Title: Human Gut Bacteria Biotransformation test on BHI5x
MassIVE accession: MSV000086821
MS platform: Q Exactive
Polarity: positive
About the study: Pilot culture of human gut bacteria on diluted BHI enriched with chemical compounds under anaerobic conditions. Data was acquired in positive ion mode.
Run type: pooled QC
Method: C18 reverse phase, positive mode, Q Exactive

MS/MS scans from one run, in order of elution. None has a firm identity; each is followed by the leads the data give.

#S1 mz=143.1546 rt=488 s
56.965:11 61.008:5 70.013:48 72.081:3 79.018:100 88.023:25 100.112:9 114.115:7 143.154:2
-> Ion formula probably C8H19N2+. The call may need more than this one scan. Some main peaks are unassigned, so the spectrum may be mixed.

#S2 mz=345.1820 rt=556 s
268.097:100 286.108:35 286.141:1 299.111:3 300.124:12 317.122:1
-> Ion formula probably C19H25N2O4+. Estimated probability 0.77.
Chance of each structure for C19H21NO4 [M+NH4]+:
- CCCOC(=O)c1cccc(N2C(=O)C3C4CCC(C4)C3C2=O)c1 0.12
- CC(C)OC(=O)c1cccc(N2C(=O)C3C4CCC(C4)C3C2=O)c1 0.08
- CC(C)OC(=O)c1cc2cc3c4c(c2oc1=O)CCCN4CCC3 0.04
- something else 0.76
Peak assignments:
- 300.124 C17H18NO4+ (C2H7N lost)
- 286.108 C16H16NO4+ (C3H9N lost)
- 268.097 C16H14NO3+ (C3H11NO lost)

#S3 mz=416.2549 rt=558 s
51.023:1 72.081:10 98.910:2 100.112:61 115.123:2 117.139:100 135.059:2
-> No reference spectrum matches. Candidate ion formulas, none certain: C23H34N3O4+ 0.85. The first would be C23H33N3O4 as [M+H]+. If C23H34N3O4+: peaks explained: 117.139 C6H17N2+, 100.112 C6H14N+, 72.081 C4H10N+.

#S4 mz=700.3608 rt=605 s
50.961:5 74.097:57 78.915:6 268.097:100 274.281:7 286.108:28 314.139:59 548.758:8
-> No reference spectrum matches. Candidate ion formulas, none certain: C40H50N3O8+ 0.11.

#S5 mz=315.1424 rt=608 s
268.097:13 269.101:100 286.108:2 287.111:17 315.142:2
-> Ion formula probably C18H20NO4+. The selected precursor is its M+1 isotope peak.

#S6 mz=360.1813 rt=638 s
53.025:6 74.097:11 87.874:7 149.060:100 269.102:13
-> C20H26NO5+; most likely C20H25NO5 as [M+H]+. No structure assigned. Estimated probability 0.79.
Peak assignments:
- 149.060 C9H9O2+
- 74.097 C4H12N+
